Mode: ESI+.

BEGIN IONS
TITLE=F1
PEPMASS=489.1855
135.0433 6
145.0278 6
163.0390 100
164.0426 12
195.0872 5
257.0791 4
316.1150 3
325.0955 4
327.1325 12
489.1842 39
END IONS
Ion C22H30N2NaO9+, likely [M+Na]+ of C22H30N2O9; structure open. Another ion of the same compound would help confirm this. (p = 0.75). Eluted at 2.9 min.
Peak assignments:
  135.0433 C8H7O2+
  145.0278 C9H5O2+
  163.0390 C9H7O3+
  195.0872 C7H15O6+
  257.0791 C13H14NaO4+
  327.1325 C16H20N2NaO4+
  489.1842 C22H30N2NaO9+ (precursor)

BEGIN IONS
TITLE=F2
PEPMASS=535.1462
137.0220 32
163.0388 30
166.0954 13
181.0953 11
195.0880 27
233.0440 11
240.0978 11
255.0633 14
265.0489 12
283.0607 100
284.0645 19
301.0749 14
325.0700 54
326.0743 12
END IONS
Best ion formula, uncertain: C25H27O13+. This scan alone may not settle the call. (p = 0.90). Eluted at 2.9 min.
Peak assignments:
  163.0388 C9H7O3+
  233.0440 C12H9O5+
  265.0489 C16H9O4+
  283.0607 C16H11O5+
  325.0700 C18H13O6+

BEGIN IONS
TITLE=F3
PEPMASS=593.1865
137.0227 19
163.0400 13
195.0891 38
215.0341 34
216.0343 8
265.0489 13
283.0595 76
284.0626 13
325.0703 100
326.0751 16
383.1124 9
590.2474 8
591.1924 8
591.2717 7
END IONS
Best ion formula, uncertain: C28H33O14+. (p = 0.88). Eluted at 3.6 min.
Peak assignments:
  137.0227 C7H5O3+
  163.0400 C9H7O3+
  215.0341 C12H7O4+
  265.0489 C16H9O4+
  283.0595 C16H11O5+
  325.0703 C18H13O6+
  383.1124 C21H19O7+

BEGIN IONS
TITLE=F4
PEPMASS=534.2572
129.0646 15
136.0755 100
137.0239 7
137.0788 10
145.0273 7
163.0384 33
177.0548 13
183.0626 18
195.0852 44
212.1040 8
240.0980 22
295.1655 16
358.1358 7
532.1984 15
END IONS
Ion C25H36N5O8+, likely [M+H]+ of C25H35N5O8; structure open. Likely class: Polypeptides. (p = 0.90). Eluted at 3.7 min.
Peak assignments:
  136.0755 C8H10NO+
  137.0239 C7H5O3+
  163.0384 C9H7O3+
  177.0548 C10H9O3+
  212.1040 C9H14N3O3+
  240.0980 C10H14N3O4+
  295.1655 C15H23N2O4+
  358.1358 C13H20N5O7+
Possible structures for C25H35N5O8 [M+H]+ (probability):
  CC(C)CC(NC(=O)C(Cc1ccc(O)cc1)NC(=O)C(CCC(N)=O)NC(=O)C1CCC(=O)N1)C(=O)O (in silico): 0.11
  CCC(C)C(NC(=O)C(Cc1ccc(O)cc1)NC(=O)C(CCC(N)=O)NC(=O)C1CCC(=O)N1)C(=O)O (in silico): 0.06
  none of these: 0.83

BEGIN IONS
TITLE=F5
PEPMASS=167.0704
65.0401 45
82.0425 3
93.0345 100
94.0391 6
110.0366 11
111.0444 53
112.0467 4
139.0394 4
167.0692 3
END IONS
Best ion formula, uncertain: C9H11O3+. The call may need more than this one scan. (p = 0.67). Eluted at 3.8 min.
Peak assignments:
  93.0345 C6H5O+ (C3H6O2 lost)
  110.0366 C6H6O2+•
  111.0444 C6H7O2+ (C3H4O lost)
  167.0692 C9H11O3+ (precursor)
Possible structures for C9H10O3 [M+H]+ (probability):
  3-Ethoxy-4-hydroxybenzaldehyde, CCOc1cc(C=O)ccc1O: 0.51
  none of these: 0.49

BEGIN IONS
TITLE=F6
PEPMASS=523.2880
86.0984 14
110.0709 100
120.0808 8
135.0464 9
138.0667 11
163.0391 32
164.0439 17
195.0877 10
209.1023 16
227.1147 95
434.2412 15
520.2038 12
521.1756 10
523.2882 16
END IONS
Fragments with one fitting formula: 120.0808 C8H10N+, 110.0709 C5H8N3+. Often a marker: 110.0709 (histidine immonium); isomers are possible. Formula: undetermined. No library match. Eluted at 4.1 min.

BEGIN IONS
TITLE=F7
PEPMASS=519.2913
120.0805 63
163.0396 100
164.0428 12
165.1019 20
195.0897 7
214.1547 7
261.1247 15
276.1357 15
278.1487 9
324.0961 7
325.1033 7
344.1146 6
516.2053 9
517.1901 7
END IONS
Fragments with one fitting formula: 120.0805 C8H10N+. Often a marker: 120.0805 (phenylalanine immonium); isomers are possible. Formula: undetermined. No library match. Eluted at 4.2 min.

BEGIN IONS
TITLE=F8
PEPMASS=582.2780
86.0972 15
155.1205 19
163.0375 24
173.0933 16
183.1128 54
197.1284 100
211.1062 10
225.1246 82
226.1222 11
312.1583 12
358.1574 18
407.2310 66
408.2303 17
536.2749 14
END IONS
Fragments with one fitting formula: 86.0972 C5H12N+. Often a marker: 86.0972 (leucine or isoleucine immonium); isomers are possible. Formula: undetermined. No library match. Eluted at 4.3 min.

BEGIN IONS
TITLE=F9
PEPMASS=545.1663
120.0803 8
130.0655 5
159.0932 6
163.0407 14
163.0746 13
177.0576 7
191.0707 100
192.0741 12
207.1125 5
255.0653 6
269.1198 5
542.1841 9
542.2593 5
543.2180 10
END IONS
Ion C27H29O12+, likely [M+H]+ of C27H28O12; structure open. This scan alone may not settle the call. (p = 0.90). Eluted at 4.6 min.
Peak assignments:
  163.0746 C10H11O2+
  191.0707 C11H11O3+
  255.0653 C15H11O4+
Possible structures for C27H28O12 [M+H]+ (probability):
  COc1ccc(C=CC(=O)OC2C(O)CC(O)(C(=O)O)CC2OC(=O)C=Cc2ccc(O)c(O)c2)cc1OC (in silico): 0.06
  COc1ccc(C=CC(=O)OC2CC(O)(C(=O)O)CC(O)C2OC(=O)C=Cc2ccc(O)c(OC)c2)cc1O: 0.05
  none of these: 0.89

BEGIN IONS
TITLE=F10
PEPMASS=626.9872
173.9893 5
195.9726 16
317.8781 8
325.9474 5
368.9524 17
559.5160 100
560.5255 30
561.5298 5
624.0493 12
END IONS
Reads as inorganic or metal-containing ion. (p = 0.80). Eluted at 12.0 min.

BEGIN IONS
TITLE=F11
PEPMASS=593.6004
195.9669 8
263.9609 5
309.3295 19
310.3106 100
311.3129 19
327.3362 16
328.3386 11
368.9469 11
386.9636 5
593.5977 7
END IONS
Tentatively CCCCCCCCCCCCCCCCCC(=O)NCCNC(=O)CCCCCCCCCCCCCCCCC or a related isomer (C38H76N2O2, [M+H]+). This scan alone may not settle the call. (p = 0.57). Eluted at 12.0 min.
Peak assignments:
  310.3106 C20H40NO+
  327.3362 C20H43N2O+
  593.5977 C38H77N2O2+ (precursor)
Possible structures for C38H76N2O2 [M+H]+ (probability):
  CCCCCCCCCCCCCCCCCC(=O)NCCNC(=O)CCCCCCCCCCCCCCCCC: 0.57
  none of these: 0.43

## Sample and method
Source given for the study: food metagenome
Instrument: maXis
Preparation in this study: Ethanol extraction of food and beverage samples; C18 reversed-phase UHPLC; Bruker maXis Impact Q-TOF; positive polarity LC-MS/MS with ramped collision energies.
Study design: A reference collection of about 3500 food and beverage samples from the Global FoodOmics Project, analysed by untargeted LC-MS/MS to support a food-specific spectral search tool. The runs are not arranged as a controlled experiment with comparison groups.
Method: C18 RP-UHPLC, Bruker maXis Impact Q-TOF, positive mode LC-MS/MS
Extract: ethanol
Material: food and beverage
Title: Global Foodomics dataset 3500
